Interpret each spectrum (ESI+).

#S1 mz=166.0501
Dominant (over 40%) at m/z 166.0499 [precursor].
Intermediate (10 to 40%) at m/z 84.9598.
Minor (up to 10%) at m/z 123.0440 [C7H7O2+ loss of HNCO], 95.0491 [C6H7O+ loss of C2HNO2], 122.0600 [C7H8NO+ loss of CO2], 110.0600 [C6H8NO+ loss of C2O2], 102.9702, 138.0549 [C7H8NO2+ loss of CO], 151.0264 [C7H5NO3+•], 141.0546, 120.0444 [C7H6NO+ loss of CH2O2], 120.9807, 143.9967, 148.0390 [C8H6NO2+ loss of H2O].
Result: Composition C8H8NO3+; not identified further. Retention time: 1.6 min.

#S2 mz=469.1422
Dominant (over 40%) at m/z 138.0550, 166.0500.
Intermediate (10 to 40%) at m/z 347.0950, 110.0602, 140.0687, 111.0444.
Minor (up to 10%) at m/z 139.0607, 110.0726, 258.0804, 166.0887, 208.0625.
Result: Small ions: 138.0550 C7H8NO2+, 111.0444 C6H7O2+, 110.0602 C6H8NO+. Retention time: 1.6 min.

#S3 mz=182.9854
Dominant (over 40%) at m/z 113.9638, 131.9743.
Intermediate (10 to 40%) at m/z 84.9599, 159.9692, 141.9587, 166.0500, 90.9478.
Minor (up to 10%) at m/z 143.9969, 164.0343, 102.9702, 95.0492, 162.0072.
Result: Likely inorganic or metal-containing ion. Retention time: 1.6 min.

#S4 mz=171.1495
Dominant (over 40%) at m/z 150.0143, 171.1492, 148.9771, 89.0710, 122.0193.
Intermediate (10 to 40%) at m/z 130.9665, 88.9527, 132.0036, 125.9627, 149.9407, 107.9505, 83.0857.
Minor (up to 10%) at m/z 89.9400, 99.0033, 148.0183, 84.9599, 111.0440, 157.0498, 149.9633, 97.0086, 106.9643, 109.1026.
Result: Ion formula probably C9H19N2O+. This spectrum alone may not be enough to confirm it. Some main peaks are unassigned, so the spectrum may be mixed. Retention time: 1.6 min.

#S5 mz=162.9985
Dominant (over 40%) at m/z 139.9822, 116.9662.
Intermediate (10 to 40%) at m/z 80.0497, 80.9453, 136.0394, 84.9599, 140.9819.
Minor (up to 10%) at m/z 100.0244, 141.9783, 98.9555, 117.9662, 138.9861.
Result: Likely inorganic or metal-containing ion. Retention time: 1.7 min.

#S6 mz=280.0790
Dominant (over 40%) at m/z 280.0782 [precursor].
Intermediate (10 to 40%) at m/z 120.0809 [C8H10N+], 188.0318 [C8H7NNaO3+ loss of C3H8O3], 248.0531 [C10H11NNaO5+ loss of CH4O], 83.0105 [C2H4NaO2+], 134.0811 [C5H12NO3+], 218.0429 [C9H9NNaO4+ loss of C2H6O2], 85.0285 [C4H5O2+], 217.0417.
Minor (up to 10%) at m/z 125.0612, 161.0466 [C9H7NO2+•], 192.0664 [C10H10NO3+ loss of CH5NaO3], 95.0865 [C7H11+], 249.0620 [C10H12NNaO5+•], 145.0514 [C9H7NO+•], 173.0107, 189.0391 [C7H9O6+ loss of C4H6NNa], 149.0251, 84.9605, 240.0207, 75.0447 [C3H7O2+], 127.0395 [C6H7O3+].
Result: Ion formula probably C11H15NNaO6+. This scan alone may not settle the call. Retention time: 1.7 min.

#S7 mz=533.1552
Dominant (over 40%) at m/z 196.0427 [C9H10NO2S+], 177.0329, 210.0220 [C9H8NO3S+].
Intermediate (10 to 40%) at m/z 198.0220 [C8H8NO3S+], 251.0482, 179.0485, 299.0690 [C12H15N2O5S+], 130.0499 [C5H8NO3+], 166.0500 [C8H8NO3+], 162.0221 [C5H8NO3S+], 458.1228 [C18H24N3O9S+ loss of C2H5NO2], 231.0434, 354.0756 [C14H16N3O6S+], 233.0591, 138.0550 [C7H8NO2+], 337.0484 [C14H13N2O6S+], 170.0271 [C7H8NO2S+], 197.0459, 309.0533 [C13H13N2O5S+].
Minor (up to 10%) at m/z 426.0968 [C17H20N3O8S+], 131.0451 [C4H7N2O3+], 234.0218 [C11H8NO3S+].
Result: Ion C20H29N4O11S+, likely [M+H]+ of C20H28N4O11S; structure open. Class: Carboxylic acids and derivatives. Retention time: 1.7 min.

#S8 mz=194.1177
Dominant (over 40%) at m/z 194.1176 [precursor], 135.0441 [C8H7O2+ loss of C3H9N].
Intermediate (10 to 40%) at m/z 177.0547, 166.0500, 161.0599, 178.0495.
Minor (up to 10%) at m/z 150.0548 [C8H8NO2+ loss of C3H8], 133.0648 [C9H9O+ loss of C2H7NO], 145.0284, 113.9637, 105.0700 [C8H9+ loss of C3H7NO2], 136.0474, 140.0707 [C7H10NO2+ loss of C4H6], 110.0600 [C6H8NO+ loss of C5H8O], 149.0595 [C9H9O2+ loss of C2H7N], 131.9743, 123.0442 [C7H7O2+ loss of C4H9N], 107.0493 [C7H7O+ loss of C4H9NO], 95.0492 [C6H7O+ loss of C5H9NO], 162.0631, 89.0598, 122.0601 [C7H8NO+ loss of C4H8O].
Result: Ion formula probably C11H16NO2+. Retention time: 1.7 min.

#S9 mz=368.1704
Dominant (over 40%) at m/z 368.1706 [precursor], 130.0863 [C6H12NO2+], 274.1283 [C12H20NO6+ loss of C6H6O].
Intermediate (10 to 40%) at m/z 127.0390 [C6H7O3+], 128.0706 [C6H10NO2+], 177.0547 [C10H9O3+], 256.1179 [C12H18NO5+], 207.0633, 85.0285 [C4H5O2+], 109.0285 [C6H5O2+], 325.0893, 219.0179, 105.0183 [C3H5O4+], 97.0285 [C5H5O2+], 83.0857 [C6H11+], 237.0281, 101.0962 [C6H13O+], 145.0494 [C6H9O4+], 323.0439, 187.0599 [C8H11O5+].
Minor (up to 10%) at m/z 341.0540, 81.0336 [C5H5O+].
Result: Ion formula probably C18H26NO7+. This scan alone may not settle the call. Retention time: 1.7 min.

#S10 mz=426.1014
Dominant (over 40%) at m/z 426.1008 [precursor].
Intermediate (10 to 40%) at m/z 264.0476 [C10H11NNaO6+].
Minor (up to 10%) at m/z 185.0449 [C8H9O5+], 140.0684 [C5H11NNaO2+], 411.0788 [C15H18NNaO11+•], 265.1093, 265.0555 [C9H13O9+], 317.0600, 240.0215, 264.0212, 203.0552 [C8H11O6+], 343.1703, 246.0394.
Result: Ion C16H21NNaO11+, likely [M+Na]+ of C16H21NO11; structure open. Retention time: 1.7 min.
Chance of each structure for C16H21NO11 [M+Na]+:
COc1ccc2c(c1OC)OC(OC1OC(CO)C(O)C(O)C1O)C(=O)N2O 13%
not listed 87%

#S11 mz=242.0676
Dominant (over 40%) at m/z 224.0556 [C10H10NO5+ loss of H2O], 196.0605 [C9H10NO4+ loss of CH2O2], 209.0320 [C9H7NO5+•].
Intermediate (10 to 40%) at m/z 197.0121, 166.0500 [C8H8NO3+ loss of C2H4O3], 215.0228, 194.0084, 225.0589.
Minor (up to 10%) at m/z 181.0367, 138.0550 [C7H8NO2+], 102.0914, 98.9753, 158.9965, 210.0355, 197.0633, 179.0017, 177.0075, 116.9858, 153.0439, 168.0656 [C8H10NO3+ loss of C2H2O3].
Result: Ion formula probably C10H12NO6+. Retention time: 1.8 min.
Chance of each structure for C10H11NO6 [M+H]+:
2,4-Dihydroxy-7,8-dimethoxy-2H-1,4-benzoxazin-3(4H)-one, COc1ccc2c(c1OC)OC(O)C(=O)N2O 26%
6-amino-4,7-dimethoxy-1,3-benzodioxole-5-carboxylic acid, COc1c(N)c(C(=O)O)c(OC)c2c1OCO2 9%
2,4-Dihydroxy-6,7-dimethoxy-2H-1,4-benzoxazin-3(4H)-one, COc1cc2c(cc1OC)N(O)C(=O)C(O)O2 3%
not listed 62%

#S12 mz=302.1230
Dominant (over 40%) at m/z 85.0285 [C4H5O2+], 145.0496 [C6H9O4+], 143.1180, 123.0441 [C7H7O2+].
Intermediate (10 to 40%) at m/z 127.0391 [C6H7O3+], 97.0285 [C5H5O2+], 171.1129, 86.0965.
Minor (up to 10%) at m/z 91.0390 [C3H7O3+], 109.0285 [C6H5O2+], 163.0601 [C6H11O5+], 79.0544 [C6H7+], 105.0336 [C7H5O+], 99.0441 [C5H7O2+], 86.0319, 157.1339, 146.0530, 180.0870 [C6H14NO5+], 124.0476, 81.0338 [C5H5O+], 144.1213.
Result: Tentatively Benzoyl-beta-D-glucoside, O=C(OC1OC(CO)C(O)C(O)C1O)c1ccccc1 or a related isomer (C13H16O7, [M+NH4]+). Class: Organooxygen compounds. Retention time: 1.8 min.
Chance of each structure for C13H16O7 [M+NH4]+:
Benzoyl-beta-D-glucoside, O=C(OC1OC(CO)C(O)C(O)C1O)c1ccccc1 61%
Helicin, O=Cc1ccccc1OC1OC(CO)C(O)C(O)C1O 4%
not listed 35%

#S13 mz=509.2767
Dominant (over 40%) at m/z 509.2759 [precursor].
Intermediate (10 to 40%) at m/z 129.1386 [C7H17N2+], 155.1180 [C8H15N2O+], 112.1122 [C7H14N+], 281.0856, 364.1173 [C21H18NO5+], 98.0965 [C6H12N+], 229.2023 [C11H25N4O+].
Minor (up to 10%) at m/z 84.0810 [C5H10N+], 492.2477 [C28H34N3O5+ loss of NH3], 435.1907 [C25H27N2O5+ loss of C3H10N2], 267.0646 [C16H11O4+], 100.0757 [C5H10NO+], 212.1756 [C11H22N3O+], 480.2592, 214.1946, 365.1279, 307.0646, 436.2039, 113.0722, 131.0875, 119.0503.
Result: Ion C28H37N4O5+, likely [M+H]+ of C28H36N4O5; structure open. Retention time: 1.8 min.

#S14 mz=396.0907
Dominant (over 40%) at m/z 177.0547 [C10H9O3+].
Intermediate (10 to 40%) at m/z 396.0903 [precursor], 145.0285 [C9H5O2+], 132.0444 [C8H6NO+], 169.0132 [C7H5O5+].
Minor (up to 10%) at m/z 199.0967 [C10H15O4+], 153.0910 [C9H13O2+], 234.0377 [C9H9NNaO5+], 181.0856 [C10H13O3+], 235.0940 [C11H16NaO4+], 115.0755 [C6H11O2+].
Result: Tentatively DIMBOA + O-Hex, COc1ccc2c(c1)OC(OC1OC(CO)C(O)C(O)C1O)C(=O)N2O or a related isomer (C15H19NO10, [M+Na]+). This scan alone may not settle the call. Retention time: 1.8 min.
Chance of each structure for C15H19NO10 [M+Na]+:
DIMBOA + O-Hex, COc1ccc2c(c1)OC(OC1OC(CO)C(O)C(O)C1O)C(=O)N2O 63%
COc1ccc2c(c1)OC(O)C(=O)N2OC1OC(CO)C(O)C(O)C1O 3%
not listed 34%

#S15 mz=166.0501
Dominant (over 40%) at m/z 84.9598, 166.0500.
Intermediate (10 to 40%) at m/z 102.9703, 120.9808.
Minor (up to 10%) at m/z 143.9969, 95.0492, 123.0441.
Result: Composition C8H8NO3+; not identified further. May be an in-source fragment. Some main peaks are unassigned, so the spectrum may be mixed. Retention time: 1.8 min.

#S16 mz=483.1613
Dominant (over 40%) at m/z 258.0758 [C14H12NO4+], 138.0549 [C7H8NO2+], 166.0499 [C8H8NO3+], 290.1018 [C15H16NO5+].
Intermediate (10 to 40%) at m/z 230.0814 [C13H12NO3+], 196.0603 [C9H10NO4+], 110.0601 [C6H8NO+], 259.0792, 224.0567, 331.0982 [C9H19N2O11+], 313.0855, 85.0292 [C4H5O2+], 363.1251, 203.0732 [C15H9N+•], 483.1558 [precursor], 300.0896 [C19H12N2O2+•], 140.0700 [C7H10NO2+], 285.0911 [C20H13O2+], 75.0450 [C3H7O2+], 328.0880 [C10H18NO11+], 327.0666 [C9H15N2O11+], 152.0731.
Result: Ion formula probably C21H27N2O11+. Retention time: 1.8 min.

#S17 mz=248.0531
Dominant (over 40%) at m/z 248.0529 [precursor], 160.0370 [C7H7NNaO2+ loss of C3H4O3].
Intermediate (10 to 40%) at m/z 124.0870, 187.0240 [C8H6NNaO3+•].
Minor (up to 10%) at m/z 147.0440 [C9H7O2+], 85.0286 [C4H5O2+], 216.0273 [C9H7NNaO4+ loss of CH4O], 97.0283 [C5H5O2+], 127.0392 [C6H7O3+], 161.0425, 188.0337 [C10H6NO3+ loss of H5NaO2], 86.0972, 105.0347, 83.0112 [C2H4NaO2+], 146.1195.
Result: Ion C10H11NNaO5+, likely [M+Na]+ of C10H11NO5; structure open. Another ion of the same compound would help confirm this. Retention time: 1.8 min.

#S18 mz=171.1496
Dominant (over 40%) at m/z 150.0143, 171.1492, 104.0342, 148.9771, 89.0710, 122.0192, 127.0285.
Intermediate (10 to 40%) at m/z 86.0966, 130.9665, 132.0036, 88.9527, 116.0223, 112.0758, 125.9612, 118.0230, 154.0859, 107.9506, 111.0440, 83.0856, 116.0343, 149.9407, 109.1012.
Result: Ion formula probably C9H19N2O+. This spectrum alone may not be enough to confirm it. Some main peaks are unassigned, so the spectrum may be mixed. Retention time: 1.9 min.

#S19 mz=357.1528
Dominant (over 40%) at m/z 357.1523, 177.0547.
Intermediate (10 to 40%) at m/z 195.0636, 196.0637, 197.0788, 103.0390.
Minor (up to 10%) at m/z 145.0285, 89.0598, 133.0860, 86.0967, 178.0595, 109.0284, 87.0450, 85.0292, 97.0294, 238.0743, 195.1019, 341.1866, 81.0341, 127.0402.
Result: Small ions: 133.0860 C6H13O3+, 109.0284 C6H5O2+, 103.0390 C4H7O3+, 89.0598 C4H9O2+, 86.0967 C5H12N+. Retention time: 1.9 min.

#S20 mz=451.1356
Dominant (over 40%) at m/z 166.0501 [C8H8NO3+], 138.0550 [C7H8NO2+].
Intermediate (10 to 40%) at m/z 110.0601 [C6H8NO+].
Minor (up to 10%) at m/z 194.0454 [C9H8NO4+], 167.0537, 226.0710 [C10H12NO5+], 177.0550 [C10H9O3+].
Result: Ion formula probably C20H23N2O10+. Retention time: 1.9 min.
Chance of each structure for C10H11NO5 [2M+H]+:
HDMBOA, COc1ccc2c(c1)OC(O)C(=O)N2OC 30%
4-hydroxy-2,7-dimethoxy-1,4-benzoxazin-3-one, COc1ccc2c(c1)OC(OC)C(=O)N2O 14%
not listed 56%

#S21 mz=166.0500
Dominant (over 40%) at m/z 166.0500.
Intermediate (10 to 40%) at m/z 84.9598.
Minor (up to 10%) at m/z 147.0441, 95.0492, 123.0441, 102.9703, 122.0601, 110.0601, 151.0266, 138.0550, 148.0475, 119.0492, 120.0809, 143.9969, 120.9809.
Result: Ion formula probably C8H8NO3+. May be an in-source fragment. Retention time: 1.9 min.

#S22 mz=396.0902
Dominant (over 40%) at m/z 185.0421 [C6H10NaO5+], 231.0476 [C7H12NaO7+].
Intermediate (10 to 40%) at m/z 203.0526 [C6H12NaO6+], 396.0906 [precursor].
Minor (up to 10%) at m/z 186.0456, 232.0513.
Result: [M+Na]+ of C15H19NO10; probably DIMBOA + O-Hex, COc1ccc2c(c1)OC(OC1OC(CO)C(O)C(O)C1O)C(=O)N2O or a near isomer. Retention time: 2.0 min.
Chance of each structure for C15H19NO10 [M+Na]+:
DIMBOA + O-Hex, COc1ccc2c(c1)OC(OC1OC(CO)C(O)C(O)C1O)C(=O)N2O 86%
not listed 14%

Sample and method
Organism or sample type: Zea mays
Acquired on: Q-Exactive
Preparation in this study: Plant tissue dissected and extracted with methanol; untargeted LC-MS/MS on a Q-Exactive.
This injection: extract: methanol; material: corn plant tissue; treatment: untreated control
Project: Corn-Bacillus Interaction V
Tags: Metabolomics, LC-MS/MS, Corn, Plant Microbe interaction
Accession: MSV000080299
